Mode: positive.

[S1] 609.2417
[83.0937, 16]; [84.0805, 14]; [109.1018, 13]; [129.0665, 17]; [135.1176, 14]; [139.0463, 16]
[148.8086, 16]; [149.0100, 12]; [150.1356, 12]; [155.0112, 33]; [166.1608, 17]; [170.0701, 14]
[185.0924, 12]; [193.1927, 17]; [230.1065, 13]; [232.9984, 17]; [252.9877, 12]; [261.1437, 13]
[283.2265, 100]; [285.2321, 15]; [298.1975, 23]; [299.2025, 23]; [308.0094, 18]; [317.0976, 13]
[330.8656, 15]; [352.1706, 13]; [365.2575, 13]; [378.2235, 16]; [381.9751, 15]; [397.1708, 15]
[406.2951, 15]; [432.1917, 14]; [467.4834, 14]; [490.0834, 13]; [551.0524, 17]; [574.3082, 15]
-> Small ions: 135.1176 C10H15+, 109.1018 C8H13+, 84.0805 C5H10N+. No confident formula. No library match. tR 333 s.

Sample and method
Species named by the depositors: Homo sapiens
Acquired on: maXis
Preparation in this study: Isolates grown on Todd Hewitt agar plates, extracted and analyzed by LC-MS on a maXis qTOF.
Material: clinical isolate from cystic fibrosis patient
Medium: Todd Hewitt agar
Title: CF Strains Todd Hewitt Agar
Keywords: Cystic fibrosis, bacterial isolates
Accession: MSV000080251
